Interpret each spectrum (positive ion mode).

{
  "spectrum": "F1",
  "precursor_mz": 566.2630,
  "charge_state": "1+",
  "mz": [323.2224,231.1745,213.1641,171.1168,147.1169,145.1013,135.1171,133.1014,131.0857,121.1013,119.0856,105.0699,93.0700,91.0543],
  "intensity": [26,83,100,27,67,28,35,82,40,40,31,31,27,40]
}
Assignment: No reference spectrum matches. No confident formula. By mass alone: 171.1168 C13H15+, 147.1169 C11H15+, 135.1171 C10H15+, 131.0857 C10H11+, 119.0856 C9H11+, 105.0699 C8H9+, 93.0700 C7H9+, 91.0543 C7H7+. Often a marker: 91.0543 (benzyl or tropylium); isomers are possible. tR 8.5 min.

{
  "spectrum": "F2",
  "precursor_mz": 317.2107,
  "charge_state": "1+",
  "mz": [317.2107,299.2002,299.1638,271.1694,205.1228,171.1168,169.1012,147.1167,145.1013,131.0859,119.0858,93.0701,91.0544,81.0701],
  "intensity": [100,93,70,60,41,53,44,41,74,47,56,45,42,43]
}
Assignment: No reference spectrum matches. No confident formula. By mass alone: 171.1168 C13H15+, 169.1012 C13H13+, 147.1167 C11H15+, 131.0859 C10H11+, 119.0858 C9H11+, 93.0701 C7H9+, 91.0544 C7H7+, 81.0701 C6H9+. Often a marker: 91.0544 (benzyl or tropylium); isomers are possible. tR 8.1 min.

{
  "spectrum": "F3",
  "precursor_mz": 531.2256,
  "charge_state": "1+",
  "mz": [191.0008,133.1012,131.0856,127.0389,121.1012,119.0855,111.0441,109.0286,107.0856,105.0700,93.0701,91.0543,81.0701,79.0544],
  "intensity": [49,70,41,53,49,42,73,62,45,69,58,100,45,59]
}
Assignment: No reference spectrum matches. No confident formula. By mass alone: 131.0856 C10H11+, 127.0389 C6H7O3+, 119.0855 C9H11+, 111.0441 C6H7O2+, 109.0286 C6H5O2+, 107.0856 C8H11+, 105.0700 C8H9+, 93.0701 C7H9+, 91.0543 C7H7+, 81.0701 C6H9+, 79.0544 C6H7+. Often a marker: 91.0543 (benzyl or tropylium); isomers are possible. tR 8.5 min.

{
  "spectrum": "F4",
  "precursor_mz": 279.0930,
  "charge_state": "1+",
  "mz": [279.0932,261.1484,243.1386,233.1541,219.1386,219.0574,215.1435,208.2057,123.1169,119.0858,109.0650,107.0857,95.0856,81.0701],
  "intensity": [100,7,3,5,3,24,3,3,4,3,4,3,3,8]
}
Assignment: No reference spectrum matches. No confident formula. tR 8.3 min.

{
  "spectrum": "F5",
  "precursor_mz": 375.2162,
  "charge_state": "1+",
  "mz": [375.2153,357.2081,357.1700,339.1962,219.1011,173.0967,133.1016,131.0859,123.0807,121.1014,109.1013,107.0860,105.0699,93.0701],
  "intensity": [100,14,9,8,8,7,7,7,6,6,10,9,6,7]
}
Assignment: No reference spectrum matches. No confident formula. By mass alone: 131.0859 C10H11+, 123.0807 C8H11O+, 109.1013 C8H13+, 107.0860 C8H11+, 105.0699 C8H9+, 93.0701 C7H9+. tR 8.2 min.

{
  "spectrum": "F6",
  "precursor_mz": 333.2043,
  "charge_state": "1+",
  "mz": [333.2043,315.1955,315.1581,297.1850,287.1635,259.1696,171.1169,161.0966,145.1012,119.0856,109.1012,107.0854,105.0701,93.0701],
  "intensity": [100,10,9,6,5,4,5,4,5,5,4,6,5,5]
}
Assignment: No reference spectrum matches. No confident formula. By mass alone: 171.1169 C13H15+, 119.0856 C9H11+, 109.1012 C8H13+, 107.0854 C8H11+, 105.0701 C8H9+, 93.0701 C7H9+. tR 8.1 min.

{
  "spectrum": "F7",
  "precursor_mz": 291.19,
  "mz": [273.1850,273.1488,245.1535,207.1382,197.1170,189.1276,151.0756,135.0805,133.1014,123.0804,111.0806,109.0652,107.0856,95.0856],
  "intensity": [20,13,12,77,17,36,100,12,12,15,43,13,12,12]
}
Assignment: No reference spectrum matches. No confident formula. By mass alone: 111.0806 C7H11O+, 107.0856 C8H11+, 95.0856 C7H11+. tR 8.4 min.

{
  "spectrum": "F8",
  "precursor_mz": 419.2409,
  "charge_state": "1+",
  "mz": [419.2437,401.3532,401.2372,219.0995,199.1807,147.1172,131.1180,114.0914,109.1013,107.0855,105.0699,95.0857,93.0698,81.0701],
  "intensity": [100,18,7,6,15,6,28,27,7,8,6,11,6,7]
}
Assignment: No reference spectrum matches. No confident formula. By mass alone: 147.1172 C11H15+, 131.1180 C6H15N2O+, 114.0914 C6H12NO+, 109.1013 C8H13+, 107.0855 C8H11+, 105.0699 C8H9+, 95.0857 C7H11+, 93.0698 C7H9+, 81.0701 C6H9+. tR 8.2 min.

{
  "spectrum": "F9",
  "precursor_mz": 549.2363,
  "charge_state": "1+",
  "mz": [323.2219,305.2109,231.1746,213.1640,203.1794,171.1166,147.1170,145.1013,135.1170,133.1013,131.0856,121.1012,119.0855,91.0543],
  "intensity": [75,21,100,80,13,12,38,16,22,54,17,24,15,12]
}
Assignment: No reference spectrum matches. No confident formula. By mass alone: 171.1166 C13H15+, 147.1170 C11H15+, 135.1170 C10H15+, 131.0856 C10H11+, 119.0855 C9H11+, 91.0543 C7H7+. tR 8.5 min.

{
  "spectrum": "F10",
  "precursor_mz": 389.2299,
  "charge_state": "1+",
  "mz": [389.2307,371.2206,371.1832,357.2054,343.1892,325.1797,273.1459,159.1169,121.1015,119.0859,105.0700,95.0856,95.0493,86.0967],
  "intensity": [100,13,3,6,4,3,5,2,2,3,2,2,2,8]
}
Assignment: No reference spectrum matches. No confident formula. By mass alone: 159.1169 C12H15+, 119.0859 C9H11+, 105.0700 C8H9+, 95.0856 C7H11+, 95.0493 C6H7O+, 86.0967 C5H12N+. Often a marker: 86.0967 (leucine or isoleucine immonium); isomers are possible. tR 8.5 min.

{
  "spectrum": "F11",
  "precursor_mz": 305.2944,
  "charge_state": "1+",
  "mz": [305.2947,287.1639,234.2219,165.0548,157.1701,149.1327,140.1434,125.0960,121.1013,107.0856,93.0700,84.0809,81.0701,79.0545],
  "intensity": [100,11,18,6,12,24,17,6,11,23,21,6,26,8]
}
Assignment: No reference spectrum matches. No confident formula. By mass alone: 157.1701 C9H21N2+, 149.1327 C11H17+, 140.1434 C9H18N+, 107.0856 C8H11+, 93.0700 C7H9+, 84.0809 C5H10N+, 81.0701 C6H9+, 79.0545 C6H7+. Often a marker: 84.0809 (lysine or pipecolate immonium); isomers are possible. tR 8.5 min.

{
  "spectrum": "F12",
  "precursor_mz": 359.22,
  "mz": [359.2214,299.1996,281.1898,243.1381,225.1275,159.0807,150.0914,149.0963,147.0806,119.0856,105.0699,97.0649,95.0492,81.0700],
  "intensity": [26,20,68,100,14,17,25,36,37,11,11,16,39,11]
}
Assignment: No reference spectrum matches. No confident formula. By mass alone: 150.0914 C9H12NO+, 149.0963 C10H13O+, 119.0856 C9H11+, 105.0699 C8H9+, 97.0649 C6H9O+, 95.0492 C6H7O+, 81.0700 C6H9+. tR 8.3 min.

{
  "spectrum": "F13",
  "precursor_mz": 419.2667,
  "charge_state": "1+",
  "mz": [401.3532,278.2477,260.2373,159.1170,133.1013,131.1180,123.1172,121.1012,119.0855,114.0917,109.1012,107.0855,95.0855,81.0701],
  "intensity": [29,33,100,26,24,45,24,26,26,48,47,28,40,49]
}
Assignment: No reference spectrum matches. No confident formula. By mass alone: 159.1170 C12H15+, 131.1180 C6H15N2O+, 123.1172 C9H15+, 119.0855 C9H11+, 114.0917 C6H12NO+, 109.1012 C8H13+, 107.0855 C8H11+, 95.0855 C7H11+, 81.0701 C6H9+. tR 8.4 min.

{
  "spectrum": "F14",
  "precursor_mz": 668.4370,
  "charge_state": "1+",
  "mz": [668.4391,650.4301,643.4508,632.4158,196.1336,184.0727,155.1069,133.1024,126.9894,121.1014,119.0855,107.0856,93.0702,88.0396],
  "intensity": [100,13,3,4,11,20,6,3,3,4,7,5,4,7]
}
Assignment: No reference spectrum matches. No confident formula. By mass alone: 155.1069 C9H15O2+, 119.0855 C9H11+, 107.0856 C8H11+, 93.0702 C7H9+, 88.0396 C3H6NO2+. tR 8.3 min.

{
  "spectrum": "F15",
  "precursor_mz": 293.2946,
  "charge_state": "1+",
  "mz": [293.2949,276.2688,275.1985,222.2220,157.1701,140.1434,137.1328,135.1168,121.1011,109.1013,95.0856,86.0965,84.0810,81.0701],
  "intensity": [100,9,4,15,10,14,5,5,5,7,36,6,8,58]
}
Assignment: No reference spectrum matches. No confident formula. By mass alone: 157.1701 C9H21N2+, 140.1434 C9H18N+, 137.1328 C10H17+, 135.1168 C10H15+, 109.1013 C8H13+, 95.0856 C7H11+, 86.0965 C5H12N+, 84.0810 C5H10N+, 81.0701 C6H9+. tR 8.5 min.

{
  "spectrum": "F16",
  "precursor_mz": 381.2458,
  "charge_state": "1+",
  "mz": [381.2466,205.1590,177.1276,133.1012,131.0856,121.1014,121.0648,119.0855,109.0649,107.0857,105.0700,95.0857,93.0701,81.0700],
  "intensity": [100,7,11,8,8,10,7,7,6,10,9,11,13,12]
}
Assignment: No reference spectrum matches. No confident formula. By mass alone: 131.0856 C10H11+, 121.0648 C8H9O+, 119.0855 C9H11+, 109.0649 C7H9O+, 107.0857 C8H11+, 105.0700 C8H9+, 95.0857 C7H11+, 93.0701 C7H9+, 81.0700 C6H9+. tR 8.2 min.

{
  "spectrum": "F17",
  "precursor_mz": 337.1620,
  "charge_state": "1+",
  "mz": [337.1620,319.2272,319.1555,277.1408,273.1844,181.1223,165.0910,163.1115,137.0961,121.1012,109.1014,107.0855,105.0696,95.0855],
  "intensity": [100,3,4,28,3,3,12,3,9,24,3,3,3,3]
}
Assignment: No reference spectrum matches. No confident formula. By mass alone: 163.1115 C11H15O+, 137.0961 C9H13O+, 109.1014 C8H13+, 107.0855 C8H11+, 105.0696 C8H9+, 95.0855 C7H11+. tR 8.2 min.

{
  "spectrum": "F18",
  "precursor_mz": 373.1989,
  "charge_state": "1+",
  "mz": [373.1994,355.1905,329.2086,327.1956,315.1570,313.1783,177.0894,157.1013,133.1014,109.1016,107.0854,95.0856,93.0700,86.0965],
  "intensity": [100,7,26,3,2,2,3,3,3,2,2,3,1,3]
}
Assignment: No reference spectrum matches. No confident formula. By mass alone: 109.1016 C8H13+, 107.0854 C8H11+, 95.0856 C7H11+, 93.0700 C7H9+, 86.0965 C5H12N+. tR 8.4 min.

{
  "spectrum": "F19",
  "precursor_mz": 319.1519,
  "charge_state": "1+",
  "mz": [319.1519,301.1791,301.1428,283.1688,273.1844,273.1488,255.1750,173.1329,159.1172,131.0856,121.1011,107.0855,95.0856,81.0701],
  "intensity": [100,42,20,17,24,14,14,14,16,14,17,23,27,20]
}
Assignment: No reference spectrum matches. No confident formula. By mass alone: 173.1329 C13H17+, 159.1172 C12H15+, 131.0856 C10H11+, 107.0855 C8H11+, 95.0856 C7H11+, 81.0701 C6H9+. tR 8.4 min.

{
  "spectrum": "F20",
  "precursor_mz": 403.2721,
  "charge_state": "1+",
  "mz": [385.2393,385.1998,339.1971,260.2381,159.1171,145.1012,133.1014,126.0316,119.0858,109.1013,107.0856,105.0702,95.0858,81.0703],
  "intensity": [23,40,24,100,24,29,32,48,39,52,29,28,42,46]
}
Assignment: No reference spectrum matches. No confident formula. By mass alone: 159.1171 C12H15+, 119.0858 C9H11+, 109.1013 C8H13+, 107.0856 C8H11+, 105.0702 C8H9+, 95.0858 C7H11+, 81.0703 C6H9+. tR 8.4 min.

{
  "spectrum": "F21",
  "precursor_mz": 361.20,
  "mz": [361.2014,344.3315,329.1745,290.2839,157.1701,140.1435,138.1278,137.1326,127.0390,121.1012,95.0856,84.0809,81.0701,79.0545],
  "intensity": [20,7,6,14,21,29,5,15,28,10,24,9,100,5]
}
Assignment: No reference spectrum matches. No confident formula. By mass alone: 157.1701 C9H21N2+, 140.1435 C9H18N+, 138.1278 C9H16N+, 137.1326 C10H17+, 127.0390 C6H7O3+, 95.0856 C7H11+, 84.0809 C5H10N+, 81.0701 C6H9+, 79.0545 C6H7+. tR 8.5 min.

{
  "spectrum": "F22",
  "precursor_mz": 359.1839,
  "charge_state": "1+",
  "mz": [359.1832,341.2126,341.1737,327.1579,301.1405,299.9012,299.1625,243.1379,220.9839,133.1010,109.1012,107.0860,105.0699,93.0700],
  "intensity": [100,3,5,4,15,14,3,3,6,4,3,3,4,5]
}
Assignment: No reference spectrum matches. No confident formula. By mass alone: 109.1012 C8H13+, 107.0860 C8H11+, 105.0699 C8H9+, 93.0700 C7H9+. tR 8.2 min.

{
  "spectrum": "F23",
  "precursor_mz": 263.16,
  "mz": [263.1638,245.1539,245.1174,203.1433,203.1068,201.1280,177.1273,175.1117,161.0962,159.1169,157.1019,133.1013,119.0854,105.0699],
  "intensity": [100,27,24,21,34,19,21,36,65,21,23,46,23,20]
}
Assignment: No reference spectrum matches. No confident formula. tR 8.6 min.

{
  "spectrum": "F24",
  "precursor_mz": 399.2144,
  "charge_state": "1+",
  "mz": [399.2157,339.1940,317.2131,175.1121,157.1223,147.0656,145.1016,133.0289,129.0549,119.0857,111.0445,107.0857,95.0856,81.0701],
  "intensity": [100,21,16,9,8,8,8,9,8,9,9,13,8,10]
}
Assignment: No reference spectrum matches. No confident formula. By mass alone: 157.1223 C9H17O2+, 147.0656 C6H11O4+, 129.0549 C6H9O3+, 119.0857 C9H11+, 111.0445 C6H7O2+, 107.0857 C8H11+, 95.0856 C7H11+, 81.0701 C6H9+. tR 8.1 min.

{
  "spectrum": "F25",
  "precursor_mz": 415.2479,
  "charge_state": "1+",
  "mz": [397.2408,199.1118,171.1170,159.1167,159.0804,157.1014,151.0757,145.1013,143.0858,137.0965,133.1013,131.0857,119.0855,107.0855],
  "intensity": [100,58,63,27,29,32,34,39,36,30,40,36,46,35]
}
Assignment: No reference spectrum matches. No confident formula. By mass alone: 171.1170 C13H15+, 159.1167 C12H15+, 151.0757 C9H11O2+, 143.0858 C11H11+, 137.0965 C9H13O+, 131.0857 C10H11+, 119.0855 C9H11+, 107.0855 C8H11+. tR 8.2 min.

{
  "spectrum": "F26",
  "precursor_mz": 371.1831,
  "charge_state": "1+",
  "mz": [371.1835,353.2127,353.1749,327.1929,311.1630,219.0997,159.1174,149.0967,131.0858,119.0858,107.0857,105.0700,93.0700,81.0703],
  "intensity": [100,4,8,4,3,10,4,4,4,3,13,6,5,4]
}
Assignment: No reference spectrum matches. No confident formula. By mass alone: 159.1174 C12H15+, 149.0967 C10H13O+, 131.0858 C10H11+, 119.0858 C9H11+, 107.0857 C8H11+, 105.0700 C8H9+, 93.0700 C7H9+, 81.0703 C6H9+. tR 8.4 min.

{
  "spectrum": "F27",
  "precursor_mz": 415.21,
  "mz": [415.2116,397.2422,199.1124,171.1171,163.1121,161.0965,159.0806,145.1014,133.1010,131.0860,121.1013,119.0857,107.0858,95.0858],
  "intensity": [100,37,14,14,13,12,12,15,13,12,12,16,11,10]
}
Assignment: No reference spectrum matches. No confident formula. By mass alone: 171.1171 C13H15+, 163.1121 C11H15O+, 131.0860 C10H11+, 119.0857 C9H11+, 107.0858 C8H11+, 95.0858 C7H11+. tR 8.3 min.

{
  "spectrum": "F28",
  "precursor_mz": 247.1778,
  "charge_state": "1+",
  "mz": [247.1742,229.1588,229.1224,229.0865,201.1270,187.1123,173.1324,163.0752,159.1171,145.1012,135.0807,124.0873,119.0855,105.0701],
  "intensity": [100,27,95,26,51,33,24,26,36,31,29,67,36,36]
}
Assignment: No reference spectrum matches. No confident formula. tR 8.4 min.

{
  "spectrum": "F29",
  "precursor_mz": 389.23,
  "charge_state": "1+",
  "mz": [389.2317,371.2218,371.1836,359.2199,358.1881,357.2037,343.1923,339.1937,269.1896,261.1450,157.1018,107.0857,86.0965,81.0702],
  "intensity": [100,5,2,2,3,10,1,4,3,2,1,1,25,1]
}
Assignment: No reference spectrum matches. No confident formula. By mass alone: 107.0857 C8H11+, 86.0965 C5H12N+. Often a marker: 86.0965 (leucine or isoleucine immonium); isomers are possible. tR 8.1 min.

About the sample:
Source given for the study: environmental samples
Instrument: Q Exactive
Run details: latitude and longitude as deposited: 34.85 N, 121.44 W; material: seawater dissolved organic matter; method: C18 reverse phase, positive ESI, Q Exactive; extract: PPL solid-phase extraction, methanol elution
Study: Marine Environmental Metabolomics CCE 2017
